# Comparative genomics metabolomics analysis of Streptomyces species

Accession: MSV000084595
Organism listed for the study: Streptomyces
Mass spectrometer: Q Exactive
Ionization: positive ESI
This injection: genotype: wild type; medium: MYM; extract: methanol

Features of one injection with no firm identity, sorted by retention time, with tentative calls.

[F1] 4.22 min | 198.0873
70.0658(4824) [C4H8N+]; 71.0691(2268); 74.0243(2159) [C2H4NO2+]; 81.0341(4971) [C5H5O+]; 84.0448(1104) [C4H6NO+]; 84.0813(1667) [C5H10N+]; 86.0065(1814); 86.0605(3113) [C4H8NO+]; 95.0609(1573) [C5H7N2+]; 98.0604(2450) [C5H8NO+]; 99.0637(2325); 110.9395(2322); 112.0396(1653) [C5H6NO2+ (loss of C3H6N2O)]; 112.0762(1197) [C6H10NO+ (loss of C2H2N2O2)]; 114.0553(1752) [C5H8NO2+ (loss of C3H4N2O)]; 126.0554(1597) [C6H8NO2+ (loss of C2H4N2O)]; 126.0745(1348); 128.9510(1548); 136.0756(1605); 140.0707(2480) [C7H10NO2+ (loss of CH2N2O)]; 141.0657(10000) [C6H9N2O2+ (loss of C2H3NO)]; 144.0772(1398) [C5H10N3O2+ (loss of C3H2O)]; 146.9610(1427); 151.9839(1740); 154.0177(1165); 154.0864(1952); 154.1059(4590); 155.0818(2089) [C7H11N2O2+ (loss of HNCO)]; 158.0823(1349) [C7H12NO3+ (loss of CN2)]; 158.1010(1608); 164.0168(1433); 164.0903(1848); 172.0281(6587); 182.0814(2220); 182.1004(4146); 190.0392(2069)
Interpretation: Likely formula C8H11N3O3 ([M+H]+, ion C8H12N3O3+). (p = 0.81)

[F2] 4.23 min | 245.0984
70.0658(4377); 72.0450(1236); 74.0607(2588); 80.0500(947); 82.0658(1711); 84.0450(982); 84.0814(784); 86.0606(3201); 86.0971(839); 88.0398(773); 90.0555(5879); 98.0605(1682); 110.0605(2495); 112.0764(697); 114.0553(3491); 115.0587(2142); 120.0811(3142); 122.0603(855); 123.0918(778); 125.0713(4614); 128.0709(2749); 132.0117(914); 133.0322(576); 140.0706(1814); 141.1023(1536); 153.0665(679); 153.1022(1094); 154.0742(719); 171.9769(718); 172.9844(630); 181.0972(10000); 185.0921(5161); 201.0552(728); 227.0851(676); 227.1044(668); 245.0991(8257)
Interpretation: Formula: undetermined. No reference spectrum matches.

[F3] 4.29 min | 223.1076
70.0656(382); 87.0444(282); 94.0656(427) [C6H8N+]; 95.0491(291); 98.0600(264); 104.0580(263); 106.0655(372); 111.0553(310); 114.0552(312); 118.0650(328); 120.0811(4585) [C8H10N+]; 121.0844(10000); 122.0600(371); 124.0751(244); 125.0710(854) [C6H9N2O+ (loss of C5H6O2)]; 132.0803(243); 134.0601(1791) [C8H8NO+ (loss of C3H7NO2)]; 135.0551(1688) [C7H7N2O+ (loss of C4H8O2)]; 136.0751(682) [C8H10NO+ (loss of C3H5NO2)]; 146.0597(498) [C9H8NO+ (loss of C2H7NO2)]; 152.0816(984); 160.0749(453) [C10H10NO+ (loss of CH5NO2)]; 160.1115(250); 164.0704(3574) [C9H10NO2+ (loss of C2H5NO)]; 178.0724(264); 178.0856(1181) [C10H12NO2+ (loss of CH3NO)]; 178.0988(243); 178.1221(295); 188.0703(896) [C11H10NO2+ (loss of H2O + NH3)]; 189.1272(248); 190.0322(425); 196.0960(327); 206.0622(302); 206.0805(997) [C11H12NO3+ (loss of NH3)]; 206.0992(295); 206.1173(807)
Interpretation: Likely formula C11H14N2O3 ([M+H]+, ion C11H15N2O3+). (p = 0.79)

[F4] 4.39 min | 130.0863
70.0658(2419) [C4H8N+ (loss of C2H4O2)]; 71.0498(1296) [C4H7O+ (loss of C2H5NO)]; 74.0971(94); 83.0498(171) [C5H7O+ (loss of CH5NO)]; 84.0449(2347) [C4H6NO+ (loss of C2H6O)]; 84.0813(1919) [C5H10N+ (loss of CH2O2)]; 85.0289(202) [C4H5O2+ (loss of C2H7N)]; 85.0653(1979) [C5H9O+ (loss of CH3NO)]; 88.0762(3433) [C4H10NO+ (loss of C2H2O)]; 94.0656(55); 95.0495(177) [C6H7O+ (loss of H2O + NH3)]; 97.0081(57); 100.0761(732) [C5H10NO+ (loss of CH2O)]; 102.0553(72); 102.0917(947) [C5H12NO+ (loss of CO)]; 112.0397(74); 112.0760(2163) [C6H10NO+ (loss of H2O)]; 113.0599(111); 130.0863(10000) [C6H12NO2+ precursor]
Interpretation: Likely formula C6H11NO2 ([M+H]+, ion C6H12NO2+). (p = 0.81).
Possible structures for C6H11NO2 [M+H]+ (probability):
- vigabatrin, C=CC(N)CCC(=O)O 13%
- none of these 87%

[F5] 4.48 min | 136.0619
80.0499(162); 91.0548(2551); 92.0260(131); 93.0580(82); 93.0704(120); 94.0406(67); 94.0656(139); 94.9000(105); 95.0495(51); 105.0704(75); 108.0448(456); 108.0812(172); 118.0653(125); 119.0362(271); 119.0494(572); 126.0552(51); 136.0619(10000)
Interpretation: The ion is C5H6N5+.

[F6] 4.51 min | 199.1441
70.0658(9677) [C4H8N+]; 72.0814(427) [C4H10N+]; 74.0605(454) [C3H8NO+]; 84.0449(692) [C4H6NO+]; 84.0812(412) [C5H10N+]; 86.0606(910) [C4H8NO+]; 97.0765(800) [C5H9N2+]; 98.0605(6966) [C5H8NO+]; 100.0762(4019) [C5H10NO+ (loss of C5H9NO)]; 107.0608(397); 112.0758(347); 120.0682(376); 121.0763(1115) [C7H9N2+ (loss of C3H10O2)]; 122.0600(388); 125.0712(4078) [C6H9N2O+ (loss of C4H10O)]; 126.0550(771) [C6H8NO2+ (loss of C4H11N)]; 128.0706(506) [C6H10NO2+ (loss of C4H9N)]; 133.0759(1800) [C8H9N2+ (loss of C2H10O2)]; 134.0838(684); 135.0917(2344) [C8H11N2+ (loss of C2H8O2)]; 137.0708(492) [C7H9N2O+ (loss of C3H10O)]; 139.0498(405); 139.0867(1519) [C7H11N2O+ (loss of C3H8O)]; 140.0704(1213) [C7H10NO2+ (loss of C3H9N)]; 145.0758(503); 151.0865(2792) [C8H11N2O+ (loss of C2H8O)]; 153.0657(453); 153.1022(7977) [C8H13N2O+ (loss of C2H6O)]; 154.0690(872); 157.0432(1186); 157.0972(4877) [C7H13N2O2+ (loss of C3H6)]; 163.0866(6104); 167.0813(589); 171.1129(463) [C8H15N2O2+ (loss of C2H4)]; 181.0968(10000); 199.1437(1452) [C10H19N2O2+ precursor]
Interpretation: The ion is C10H19N2O2+. (p = 0.99)

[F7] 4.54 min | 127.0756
71.0498(156); 81.0341(10000) [C5H5O+ (loss of C2H6O)]; 81.0704(469) [C6H9+ (loss of CH2O2)]; 84.0211(356); 97.0288(264); 99.0445(194); 99.0808(674) [C6H11O+ (loss of CO)]; 109.0287(3006); 109.0650(121); 112.0158(3877)
Interpretation: [M+H]+ of C7H10O2; best candidate, uncertain: 2-(Ethoxymethyl)furan, CCOCc1ccco1. (p = 0.53).
Possible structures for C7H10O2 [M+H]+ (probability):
- 2-(Ethoxymethyl)furan, CCOCc1ccco1 53%
- 3-ethoxycyclopent-3-en-1-one, CCOC1=CCC(=O)C1 7%
- none of these 40%

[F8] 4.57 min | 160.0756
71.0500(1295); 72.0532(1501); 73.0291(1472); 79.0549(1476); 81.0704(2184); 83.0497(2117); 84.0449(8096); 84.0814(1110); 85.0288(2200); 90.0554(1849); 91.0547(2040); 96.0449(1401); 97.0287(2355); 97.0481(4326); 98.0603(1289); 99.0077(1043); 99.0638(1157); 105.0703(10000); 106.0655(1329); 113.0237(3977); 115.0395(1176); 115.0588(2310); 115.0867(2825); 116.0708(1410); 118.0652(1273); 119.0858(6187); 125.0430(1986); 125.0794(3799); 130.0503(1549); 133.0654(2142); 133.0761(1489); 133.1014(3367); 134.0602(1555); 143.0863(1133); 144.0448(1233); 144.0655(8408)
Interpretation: Likely formula C10H9NO ([M+H]+, ion C10H10NO+). Much of the strong signal is not assigned to this ion.
